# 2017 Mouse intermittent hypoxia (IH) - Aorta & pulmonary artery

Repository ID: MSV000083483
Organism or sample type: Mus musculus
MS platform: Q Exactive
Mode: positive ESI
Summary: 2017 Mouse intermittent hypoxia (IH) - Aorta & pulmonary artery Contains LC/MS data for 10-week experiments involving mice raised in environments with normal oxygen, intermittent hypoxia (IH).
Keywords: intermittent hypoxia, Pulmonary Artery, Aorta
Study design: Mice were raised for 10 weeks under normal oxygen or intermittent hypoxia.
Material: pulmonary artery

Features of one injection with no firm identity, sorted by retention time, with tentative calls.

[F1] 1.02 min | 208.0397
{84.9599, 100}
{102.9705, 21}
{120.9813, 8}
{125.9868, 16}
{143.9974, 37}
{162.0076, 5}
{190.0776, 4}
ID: Reads as calcium adduct ion (CaC7H10N3O2+). Confidence 0.80.

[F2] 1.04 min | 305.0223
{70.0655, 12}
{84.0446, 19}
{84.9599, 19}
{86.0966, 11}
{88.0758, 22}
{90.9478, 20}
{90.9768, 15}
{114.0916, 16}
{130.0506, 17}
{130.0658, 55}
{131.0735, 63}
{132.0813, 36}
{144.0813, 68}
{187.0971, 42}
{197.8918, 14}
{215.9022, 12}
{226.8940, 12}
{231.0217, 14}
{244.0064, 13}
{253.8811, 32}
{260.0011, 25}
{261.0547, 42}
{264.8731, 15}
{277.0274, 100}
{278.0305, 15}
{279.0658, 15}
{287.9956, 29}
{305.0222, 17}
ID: Neutral losses: NH3 to 287.9956, CO to 277.0274, CH3NO to 260.0011, C2H2O3 to 231.0217. Fragments with one fitting formula: 130.0658 C9H8N+, 88.0758 C4H10NO+, 86.0966 C5H12N+, 84.0446 C4H6NO+, 70.0655 C4H8N+. Possible markers: 130.0658 (indole methylene), 84.0446 (glutamate or glutamine fragment).

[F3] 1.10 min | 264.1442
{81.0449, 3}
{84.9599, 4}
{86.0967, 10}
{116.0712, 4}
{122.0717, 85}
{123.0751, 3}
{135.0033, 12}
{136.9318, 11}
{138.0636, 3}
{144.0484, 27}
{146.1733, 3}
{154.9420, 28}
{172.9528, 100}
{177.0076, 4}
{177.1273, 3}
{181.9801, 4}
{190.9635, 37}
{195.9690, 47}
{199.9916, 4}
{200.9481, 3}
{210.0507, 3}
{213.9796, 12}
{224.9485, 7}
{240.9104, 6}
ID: Fragments with one fitting formula: 122.0717 C6H8N3+, 86.0967 C5H12N+.

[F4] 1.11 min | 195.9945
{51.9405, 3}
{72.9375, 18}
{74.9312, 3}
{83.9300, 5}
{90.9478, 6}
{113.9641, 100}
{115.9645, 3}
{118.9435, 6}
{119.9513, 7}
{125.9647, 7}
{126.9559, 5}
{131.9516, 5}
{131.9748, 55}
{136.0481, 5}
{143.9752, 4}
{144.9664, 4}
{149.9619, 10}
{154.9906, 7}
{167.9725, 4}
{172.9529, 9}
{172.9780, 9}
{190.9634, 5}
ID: Likely inorganic or metal-containing ion. Confidence 0.80.

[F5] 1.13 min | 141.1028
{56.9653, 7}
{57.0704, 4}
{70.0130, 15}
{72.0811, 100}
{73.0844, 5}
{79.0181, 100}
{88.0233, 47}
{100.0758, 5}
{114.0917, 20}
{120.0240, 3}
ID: Ion C7H13N2O+, likely [M+H]+ of C7H12N2O; structure open. Much of the strong signal is not assigned to this ion.

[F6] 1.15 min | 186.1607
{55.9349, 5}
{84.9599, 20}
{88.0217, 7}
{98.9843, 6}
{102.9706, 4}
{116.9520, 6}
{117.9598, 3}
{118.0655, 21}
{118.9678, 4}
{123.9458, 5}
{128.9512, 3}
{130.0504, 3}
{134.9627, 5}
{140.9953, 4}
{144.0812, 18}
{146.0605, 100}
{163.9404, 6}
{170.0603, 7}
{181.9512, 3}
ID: Unknown.

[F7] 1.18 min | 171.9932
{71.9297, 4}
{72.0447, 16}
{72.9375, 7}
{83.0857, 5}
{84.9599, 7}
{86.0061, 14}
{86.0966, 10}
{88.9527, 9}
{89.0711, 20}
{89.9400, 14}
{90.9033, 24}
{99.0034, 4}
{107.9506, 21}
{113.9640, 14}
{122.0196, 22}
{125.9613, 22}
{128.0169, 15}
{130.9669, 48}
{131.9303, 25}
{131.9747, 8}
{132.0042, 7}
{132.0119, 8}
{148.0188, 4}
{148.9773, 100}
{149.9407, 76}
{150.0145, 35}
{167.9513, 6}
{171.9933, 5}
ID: Likely inorganic or metal-containing ion. Confidence 0.80.

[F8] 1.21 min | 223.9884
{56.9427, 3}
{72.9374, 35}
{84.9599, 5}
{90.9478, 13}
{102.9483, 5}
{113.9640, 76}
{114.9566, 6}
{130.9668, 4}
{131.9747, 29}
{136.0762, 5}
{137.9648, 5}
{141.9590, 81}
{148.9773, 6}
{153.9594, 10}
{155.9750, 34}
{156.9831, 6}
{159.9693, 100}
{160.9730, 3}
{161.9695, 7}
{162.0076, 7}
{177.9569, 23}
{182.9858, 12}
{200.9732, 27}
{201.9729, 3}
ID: Likely inorganic or metal-containing ion. Confidence 0.80.

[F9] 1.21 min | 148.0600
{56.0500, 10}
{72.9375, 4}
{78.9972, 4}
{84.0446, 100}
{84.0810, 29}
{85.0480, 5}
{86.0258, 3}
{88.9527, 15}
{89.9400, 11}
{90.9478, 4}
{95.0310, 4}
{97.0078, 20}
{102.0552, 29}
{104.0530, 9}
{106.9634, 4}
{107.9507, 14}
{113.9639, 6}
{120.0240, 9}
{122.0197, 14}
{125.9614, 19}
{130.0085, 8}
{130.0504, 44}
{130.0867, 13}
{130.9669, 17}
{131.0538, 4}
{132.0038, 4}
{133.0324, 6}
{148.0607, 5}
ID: [M+H]+ of C5H9NO4, probably glutamic acid, NC(CCC(=O)O)C(=O)O. Confidence 0.71.
Peaks:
- 148.0607: C5H10NO4+ precursor
- 130.0504: C5H8NO3+
- 102.0552: C4H8NO2+
- 84.0446: C4H6NO+
- 56.0500: C3H6N+
Chance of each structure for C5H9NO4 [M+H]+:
- glutamic acid, NC(CCC(=O)O)C(=O)O 0.71
- 4-amino-4-formyloxybutanoic acid, NC(CCC(=O)O)OC=O 0.06
- other 0.23

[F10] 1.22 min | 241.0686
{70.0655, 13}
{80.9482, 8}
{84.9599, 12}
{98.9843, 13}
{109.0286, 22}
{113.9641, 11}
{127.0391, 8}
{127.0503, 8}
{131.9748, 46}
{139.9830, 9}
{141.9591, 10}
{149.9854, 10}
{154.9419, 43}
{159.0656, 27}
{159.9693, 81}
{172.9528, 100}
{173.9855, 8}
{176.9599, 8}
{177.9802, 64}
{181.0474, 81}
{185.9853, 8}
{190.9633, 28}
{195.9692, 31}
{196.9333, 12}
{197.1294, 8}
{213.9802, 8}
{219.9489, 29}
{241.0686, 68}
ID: Neutral losses: C2H4O2 to 181.0474. Fragments with one fitting formula: 159.0656 C7H11O4+, 127.0391 C6H7O3+, 70.0655 C4H8N+.

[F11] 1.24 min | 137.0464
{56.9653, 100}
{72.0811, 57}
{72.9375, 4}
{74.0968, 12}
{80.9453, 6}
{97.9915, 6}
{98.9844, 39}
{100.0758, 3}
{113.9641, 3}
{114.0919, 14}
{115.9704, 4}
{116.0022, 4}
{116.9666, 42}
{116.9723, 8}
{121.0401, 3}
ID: Ion formula probably C5H5N4O+. This spectrum alone may not be enough to confirm it. Much of the strong signal is not assigned to this ion.

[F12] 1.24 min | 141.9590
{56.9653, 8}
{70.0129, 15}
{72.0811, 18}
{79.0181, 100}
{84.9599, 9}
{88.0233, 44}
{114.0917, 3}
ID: Unassigned.

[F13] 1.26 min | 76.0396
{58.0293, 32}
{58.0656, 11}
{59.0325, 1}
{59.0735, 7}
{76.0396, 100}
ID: Ion formula probably C2H6NO2+. Confidence 0.83.
Peaks:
- 76.0396: C2H6NO2+ precursor
- 58.0293: C2H4NO+
Chance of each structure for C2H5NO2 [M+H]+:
- Glycine, NCC(=O)O 0.18
- 2-hydroxyacetamide, NC(=O)CO 0.10
- 2-aminooxiran-2-ol, NC1(O)CO1 0.05
- 3-aminooxiran-2-ol, NC1OC1O 0.04
- Acetohydroxamic acid, CC(=O)NO 0.04
- other 0.59

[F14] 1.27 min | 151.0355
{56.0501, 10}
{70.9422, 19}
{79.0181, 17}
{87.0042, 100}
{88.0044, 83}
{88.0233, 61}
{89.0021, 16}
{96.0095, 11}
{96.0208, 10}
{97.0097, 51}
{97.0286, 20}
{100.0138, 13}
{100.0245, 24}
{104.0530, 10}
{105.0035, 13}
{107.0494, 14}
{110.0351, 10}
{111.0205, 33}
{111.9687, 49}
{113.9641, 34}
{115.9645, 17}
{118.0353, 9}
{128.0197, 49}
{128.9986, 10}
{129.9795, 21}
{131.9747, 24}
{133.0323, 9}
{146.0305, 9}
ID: Fragments with one fitting formula: 97.0286 C5H5O2+.

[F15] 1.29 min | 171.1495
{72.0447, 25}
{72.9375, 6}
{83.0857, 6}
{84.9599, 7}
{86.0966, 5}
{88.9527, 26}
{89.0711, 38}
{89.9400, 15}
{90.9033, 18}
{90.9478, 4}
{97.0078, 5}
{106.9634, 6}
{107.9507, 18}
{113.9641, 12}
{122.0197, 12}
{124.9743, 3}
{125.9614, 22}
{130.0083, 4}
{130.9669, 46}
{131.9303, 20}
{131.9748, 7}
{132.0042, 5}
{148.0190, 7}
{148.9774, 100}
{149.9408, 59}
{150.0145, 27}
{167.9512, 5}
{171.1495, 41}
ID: Ion formula probably C9H19N2O+. Much of the strong signal is not assigned to this ion.

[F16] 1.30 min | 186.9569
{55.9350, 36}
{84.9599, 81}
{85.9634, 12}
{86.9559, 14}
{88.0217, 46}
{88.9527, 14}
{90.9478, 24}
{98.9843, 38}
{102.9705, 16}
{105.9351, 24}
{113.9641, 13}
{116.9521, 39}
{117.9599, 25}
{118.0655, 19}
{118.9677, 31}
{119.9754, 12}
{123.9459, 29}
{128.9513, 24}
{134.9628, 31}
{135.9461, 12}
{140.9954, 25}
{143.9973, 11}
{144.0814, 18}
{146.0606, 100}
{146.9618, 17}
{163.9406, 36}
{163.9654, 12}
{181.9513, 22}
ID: Likely inorganic or metal-containing ion. Confidence 0.80.

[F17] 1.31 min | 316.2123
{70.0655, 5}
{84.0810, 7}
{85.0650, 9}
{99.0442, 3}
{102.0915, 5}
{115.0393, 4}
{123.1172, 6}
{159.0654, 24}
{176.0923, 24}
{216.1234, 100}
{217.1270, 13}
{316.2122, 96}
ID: [M+H]+ of C16H29NO5; best candidate, uncertain: COC(=O)CCC(=O)OCCN1C(C)(C)CC(O)CC1(C)C. Confidence 0.64.
Peaks:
- 316.2122: C16H30NO5+ precursor
- 216.1234: C10H18NO4+
- 176.0923: C7H14NO4+
- 159.0654: C7H11O4+
- 123.1172: C9H15+
- 115.0393: C5H7O3+
- 102.0915: C5H12NO+
- 85.0650: C5H9O+
- 84.0810: C5H10N+
- 70.0655: C4H8N+
Chance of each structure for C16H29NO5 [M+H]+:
- COC(=O)CCC(=O)OCCN1C(C)(C)CC(O)CC1(C)C 0.64
- C=C(CC(=O)OC)OOCCN1C(C)(C)CC(O)CC1(C)C 0.06
- COC(=O)CCC(=O)OCCN1C(C)(C)CCC(O)C1(C)C 0.03
- other 0.27

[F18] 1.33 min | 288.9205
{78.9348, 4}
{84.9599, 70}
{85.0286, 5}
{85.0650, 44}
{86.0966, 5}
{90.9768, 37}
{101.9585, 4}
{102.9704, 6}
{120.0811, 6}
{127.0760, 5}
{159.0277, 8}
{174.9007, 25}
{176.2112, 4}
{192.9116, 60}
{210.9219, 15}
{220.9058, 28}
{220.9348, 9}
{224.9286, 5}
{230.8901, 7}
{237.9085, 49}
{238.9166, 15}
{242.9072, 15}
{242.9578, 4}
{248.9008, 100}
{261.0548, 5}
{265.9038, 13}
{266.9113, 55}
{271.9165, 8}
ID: Likely inorganic or metal-containing ion. Confidence 0.80.

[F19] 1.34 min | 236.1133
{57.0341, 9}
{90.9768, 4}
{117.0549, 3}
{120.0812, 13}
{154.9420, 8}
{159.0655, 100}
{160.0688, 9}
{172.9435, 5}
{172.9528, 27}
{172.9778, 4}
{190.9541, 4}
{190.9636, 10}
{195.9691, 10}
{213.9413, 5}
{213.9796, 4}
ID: [M+NH4]+ of C9H14O6, probably triacetin, CC(=O)OCC(COC(C)=O)OC(C)=O. Confidence 0.72.
Peaks:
- 159.0655: C7H11O4+
- 57.0341: C3H5O+
Chance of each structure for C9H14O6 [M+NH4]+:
- triacetin, CC(=O)OCC(COC(C)=O)OC(C)=O 0.72
- 1,1-diacetyloxypropan-2-yl acetate, CC(=O)OC(C)C(OC(C)=O)OC(C)=O 0.05
- (5-acetyloxy-1,4-dioxan-2-yl)methyl acetate, CC(=O)OCC1COC(OC(C)=O)CO1 0.03
- 3,3-diacetyloxypropyl acetate, CC(=O)OCCC(OC(C)=O)OC(C)=O 0.03
- other 0.17
